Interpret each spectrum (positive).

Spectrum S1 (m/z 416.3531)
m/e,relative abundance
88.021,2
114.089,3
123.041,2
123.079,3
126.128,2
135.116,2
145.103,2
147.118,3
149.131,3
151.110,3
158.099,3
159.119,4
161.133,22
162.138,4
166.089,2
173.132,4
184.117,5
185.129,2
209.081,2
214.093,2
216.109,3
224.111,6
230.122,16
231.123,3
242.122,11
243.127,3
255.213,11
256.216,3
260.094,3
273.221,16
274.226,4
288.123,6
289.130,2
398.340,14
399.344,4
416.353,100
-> Ion formula C27H46NO2+; adduct and structure open. This scan alone may not settle the call. Retention 302 s.

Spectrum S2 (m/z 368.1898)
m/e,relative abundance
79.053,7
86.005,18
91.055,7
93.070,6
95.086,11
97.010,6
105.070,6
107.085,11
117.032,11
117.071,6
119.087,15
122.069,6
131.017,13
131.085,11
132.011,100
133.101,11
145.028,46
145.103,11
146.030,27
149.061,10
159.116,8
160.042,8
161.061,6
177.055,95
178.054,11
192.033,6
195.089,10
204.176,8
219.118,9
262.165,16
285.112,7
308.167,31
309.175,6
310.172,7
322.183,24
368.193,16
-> Likely formula C19H29NO4S ([M+H]+, ion C19H30NO4S+). Estimated probability 0.87. Retention 297 s.
Peaks:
  368.193 precursor
  322.183 C18H28NO2S+
  308.167 C17H26NO2S+
  192.033 C6H10NO4S+
  178.054 C6H12NO3S+
  177.055 C10H9O3+
  160.042 C6H10NO2S+
  159.116 C12H15+
  145.028 C9H5O2+
  133.101 C10H13+
  132.011 C4H6NO2S+
  131.085 C10H11+
  131.017 C5H7O2S+
  117.071 C9H9+
  107.085 C8H11+
  105.070 C8H9+
  97.010 C5H5S+
  95.086 C7H11+
  93.070 C7H9+
  91.055 C7H7+
  86.005 C3H4NS+

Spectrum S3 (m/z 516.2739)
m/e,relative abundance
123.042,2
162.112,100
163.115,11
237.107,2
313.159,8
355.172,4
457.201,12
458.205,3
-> Tentative formulas, best first: C24H42N3O7S+ (88% of fragment height). Losses from the precursor: C3H9N to 457.201. Low-mass fragments fit 162.112 C7H16NO3+. Retention 294 s.

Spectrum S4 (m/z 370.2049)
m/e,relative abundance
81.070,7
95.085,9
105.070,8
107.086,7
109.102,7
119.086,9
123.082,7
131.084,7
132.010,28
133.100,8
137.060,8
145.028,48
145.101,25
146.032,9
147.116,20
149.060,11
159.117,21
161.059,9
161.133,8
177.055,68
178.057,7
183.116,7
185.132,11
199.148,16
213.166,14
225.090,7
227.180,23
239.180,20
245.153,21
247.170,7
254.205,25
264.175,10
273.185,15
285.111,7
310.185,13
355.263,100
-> Likely formula C19H31NO4S ([M+H]+, ion C19H32NO4S+). This scan alone may not settle the call. Estimated probability 0.78. Retention 317 s.
Peaks:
  273.185 C18H25O2+
  264.175 C19H22N+
  247.170 C16H23O2+
  245.153 C16H21O2+
  239.180 C18H23+
  227.180 C17H23+
  199.148 C15H19+
  185.132 C14H17+
  183.116 C14H15+
  177.055 C10H9O3+
  161.133 C12H17+
  161.059 C10H9O2+
  159.117 C12H15+
  149.060 C9H9O2+
  147.116 C11H15+
  145.101 C11H13+
  145.028 C9H5O2+
  137.060 C8H9O2+
  132.010 C4H6NO2S+
  119.086 C9H11+
  109.102 C8H13+
  107.086 C8H11+
  105.070 C8H9+
  95.085 C7H11+
  81.070 C6H9+

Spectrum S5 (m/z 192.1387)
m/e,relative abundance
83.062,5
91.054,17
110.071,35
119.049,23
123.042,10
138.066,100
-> Best ion formula, uncertain: C12H18NO+. Much of the strong signal is not assigned to this ion. Retention 286 s.

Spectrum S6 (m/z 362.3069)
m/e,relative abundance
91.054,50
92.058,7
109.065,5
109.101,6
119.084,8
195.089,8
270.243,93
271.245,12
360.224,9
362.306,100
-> Tentatively C[N+](C)(CCCCCCCCCCCCCC(=O)O)Cc1ccccc1 or a related isomer (C23H40NO2, [M]+). Estimated probability 0.59. Retention 314 s.
Structure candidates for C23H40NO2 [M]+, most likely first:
  C[N+](C)(CCCCCCCCCCCCCC(=O)O)Cc1ccccc1 (0.59)
  Benzyl-(1-ethoxycarbonyl-undecyl)-dimethyl-ammonium, CCCCCCCCCCC(C(=O)OCC)[N+](C)(C)Cc1ccccc1 (0.03)
  none of these (0.38)
Peaks:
  362.306 precursor
  270.243 C16H32NO2+
  109.101 C8H13+
  109.065 C7H9O+
  91.054 C7H7+

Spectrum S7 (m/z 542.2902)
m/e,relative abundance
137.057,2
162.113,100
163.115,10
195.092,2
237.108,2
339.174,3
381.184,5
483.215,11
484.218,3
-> Tentative formulas, best first: C26H44N3O7S+ (82% of fragment height). Losses from the precursor: C3H9N to 483.215. Low-mass fragments fit 162.113 C7H16NO3+. Retention 309 s.

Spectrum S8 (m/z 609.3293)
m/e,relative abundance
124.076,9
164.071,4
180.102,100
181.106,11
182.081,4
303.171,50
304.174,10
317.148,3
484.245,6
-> Likely formula C33H44N4O7 ([M+H]+, ion C33H45N4O7+). Estimated probability 0.87. Retention 270 s.
Structure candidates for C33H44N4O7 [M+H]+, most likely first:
  CCC1=C(C)C(Cc2[nH]c(Cc3[nH]c(CC4NC(=O)C(C)=C4CCO)c(C)c3CCC(=O)O)c(CCC(=O)O)c2C)NC1=O (0.30)
  CC=C1C(=O)NC(Cc2[nH]c(Cc3[nH]c(=CC4NC(=O)C(C)C4CC)c(=CO)c3CCC(=O)O)c(CCC(=O)O)c2C)C1C (0.04)
  CCC1C(=O)NC(Cc2[nH]c(Cc3[nH]c(C=C4NC(=O)C(C)C4CC)c(C)c3CCC(=O)O)c(CCC(=O)O)c2C)C1=CO (0.04)
  none of these (0.62)
Peaks:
  484.245 C26H34N3O6+
  303.171 C17H23N2O3+
  180.102 C10H14NO2+
  124.076 C7H10NO+

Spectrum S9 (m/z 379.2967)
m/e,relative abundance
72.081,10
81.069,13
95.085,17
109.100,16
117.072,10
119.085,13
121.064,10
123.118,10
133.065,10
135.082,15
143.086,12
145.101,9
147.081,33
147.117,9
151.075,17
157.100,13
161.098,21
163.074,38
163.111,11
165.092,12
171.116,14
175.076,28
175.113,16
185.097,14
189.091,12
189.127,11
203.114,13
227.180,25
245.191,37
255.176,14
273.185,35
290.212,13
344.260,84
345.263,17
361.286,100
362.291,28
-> Likely formula C22H38N2O3 ([M+H]+, ion C22H39N2O3+). Estimated probability 0.76. Retention 291 s.
Peaks:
  361.286 C22H37N2O2+
  344.260 C22H34NO2+
  290.212 C18H28NO2+
  245.191 C17H25O+
  189.127 C13H17O+
  189.091 C12H13O2+
  185.097 C13H13O+
  175.076 C11H11O2+
  171.116 C13H15+
  165.092 C10H13O2+
  163.111 C11H15O+
  163.074 C10H11O2+
  151.075 C9H11O2+
  147.117 C11H15+
  147.081 C10H11O+
  145.101 C11H13+
  143.086 C11H11+
  133.065 C9H9O+
  123.118 C9H15+
  121.064 C8H9O+
  119.085 C9H11+
  95.085 C7H11+
  81.069 C6H9+
  72.081 C4H10N+

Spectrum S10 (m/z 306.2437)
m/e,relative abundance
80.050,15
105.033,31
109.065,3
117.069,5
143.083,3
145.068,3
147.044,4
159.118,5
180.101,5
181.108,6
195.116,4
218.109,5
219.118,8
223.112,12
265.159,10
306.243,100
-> Best ion formula, uncertain: C19H32NO2+. Estimated probability 0.77. Retention 281 s.
Peaks:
  306.243 precursor
  147.044 C9H7O2+
  117.069 C9H9+
  109.065 C7H9O+
  105.033 C7H5O+
  80.050 C5H6N+

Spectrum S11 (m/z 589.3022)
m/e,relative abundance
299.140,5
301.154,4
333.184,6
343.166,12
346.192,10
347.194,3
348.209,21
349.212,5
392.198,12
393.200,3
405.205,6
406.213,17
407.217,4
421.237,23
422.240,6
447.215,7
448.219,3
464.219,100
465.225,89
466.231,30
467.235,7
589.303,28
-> Likely formula C33H40N4O6 ([M+H]+, ion C33H41N4O6+). Likely class: Tetrapyrroles and derivatives. Estimated probability 0.87. Retention 280 s.
Structure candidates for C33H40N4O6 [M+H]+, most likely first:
  CC=C1C(=CC2=NC(=Cc3[nH]c(CC4NC(=O)C(CC)=C4C)c(C)c3CCC(=O)O)C(CCC(=O)O)=C2C)NC(=O)C1C (in silico) (0.13)
  none of these (0.87)
Peaks:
  589.303 precursor
  464.219 C26H30N3O5+
  406.213 C24H28N3O3+
  405.205 C26H29O4+
  392.198 C23H26N3O3+
  346.192 C22H24N3O+
  343.166 C19H23N2O4+
  333.184 C23H25O2+
  299.140 C17H19N2O3+

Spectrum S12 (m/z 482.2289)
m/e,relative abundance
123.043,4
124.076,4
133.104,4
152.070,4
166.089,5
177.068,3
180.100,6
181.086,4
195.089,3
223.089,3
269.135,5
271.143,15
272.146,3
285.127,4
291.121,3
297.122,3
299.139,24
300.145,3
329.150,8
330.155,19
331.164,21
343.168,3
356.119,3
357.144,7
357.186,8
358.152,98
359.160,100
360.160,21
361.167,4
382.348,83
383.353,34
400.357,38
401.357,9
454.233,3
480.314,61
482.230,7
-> Likely formula C26H31N3O6 ([M+H]+, ion C26H32N3O6+). Likely class: Tetrapyrroles and derivatives. This scan alone may not settle the call. Estimated probability 0.73. Retention 266 s.
Peaks:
  482.230 precursor
  359.160 C19H23N2O5+
  358.152 C19H22N2O5+•
  357.186 C25H25O2+
  357.144 C19H21N2O5+
  331.164 C18H23N2O4+
  329.150 C18H21N2O4+
  299.139 C17H19N2O3+
  271.143 C16H19N2O2+
  124.076 C7H10NO+

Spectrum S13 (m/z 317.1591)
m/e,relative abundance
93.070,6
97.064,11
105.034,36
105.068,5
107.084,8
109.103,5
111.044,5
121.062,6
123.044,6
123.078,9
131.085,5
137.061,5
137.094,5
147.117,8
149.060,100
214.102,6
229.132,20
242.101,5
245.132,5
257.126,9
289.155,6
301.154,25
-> Low-mass fragments fit 147.117 C11H15+, 123.044 C7H7O2+, 93.070 C7H9+. Retention 266 s.

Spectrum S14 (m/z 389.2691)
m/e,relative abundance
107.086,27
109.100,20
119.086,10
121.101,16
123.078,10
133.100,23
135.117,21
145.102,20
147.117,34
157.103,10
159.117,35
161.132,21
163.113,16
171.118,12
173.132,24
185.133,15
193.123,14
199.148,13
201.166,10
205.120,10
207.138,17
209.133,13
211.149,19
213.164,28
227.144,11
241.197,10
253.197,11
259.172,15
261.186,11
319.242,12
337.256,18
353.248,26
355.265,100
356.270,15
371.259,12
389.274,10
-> Ion formula C24H37O4+; adduct and structure open. Likely class: Steroids and steroid derivatives. Estimated probability 1.00. Retention 282 s.
Peaks:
  371.259 C24H35O3+
  353.248 C24H33O2+
  227.144 C16H19O+
  213.164 C16H21+
  211.149 C16H19+
  209.133 C16H17+
  207.138 C13H19O2+
  199.148 C15H19+
  193.123 C12H17O2+
  185.133 C14H17+
  173.132 C13H17+
  163.113 C11H15O+
  161.132 C12H17+
  159.117 C12H15+
  147.117 C11H15+
  145.102 C11H13+
  135.117 C10H15+
  121.101 C9H13+
  119.086 C9H11+
  107.086 C8H11+

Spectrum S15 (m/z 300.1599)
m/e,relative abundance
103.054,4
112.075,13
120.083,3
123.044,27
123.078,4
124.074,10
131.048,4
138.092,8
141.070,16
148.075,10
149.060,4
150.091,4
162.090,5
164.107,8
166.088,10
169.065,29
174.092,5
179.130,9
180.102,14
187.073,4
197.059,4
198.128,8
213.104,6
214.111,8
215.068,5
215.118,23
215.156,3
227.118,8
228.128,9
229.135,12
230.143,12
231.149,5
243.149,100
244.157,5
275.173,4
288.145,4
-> Best ion formula, uncertain: C18H22NO3+. Much of the strong signal is not assigned to this ion. Retention 292 s.

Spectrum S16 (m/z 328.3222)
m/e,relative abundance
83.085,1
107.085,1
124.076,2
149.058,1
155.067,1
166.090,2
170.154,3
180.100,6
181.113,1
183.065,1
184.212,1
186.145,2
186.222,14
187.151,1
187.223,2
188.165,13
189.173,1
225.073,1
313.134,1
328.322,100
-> Best ion formula, uncertain: C20H42NO2+. This scan alone may not settle the call. Estimated probability 0.71. Retention 323 s.
Peaks:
  328.322 precursor
  188.165 C10H22NO2+
  186.222 C12H28N+
  170.154 C10H20NO+
  107.085 C8H11+
  83.085 C6H11+

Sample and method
Sample origin: Homo sapiens
Acquired on: maXis
Preparation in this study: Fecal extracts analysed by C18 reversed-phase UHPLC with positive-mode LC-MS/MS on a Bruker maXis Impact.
Study design: Human fecal samples were collected at baseline and after ketone supplementation added to a ketogenic diet. The untargeted metabolomics design compares the same participants before and after supplementation.
Run details: time: baseline; treatment: baseline before ketone supplementation; method: C18 RP-UHPLC, positive mode, Bruker maXis Impact; material: feces
Project: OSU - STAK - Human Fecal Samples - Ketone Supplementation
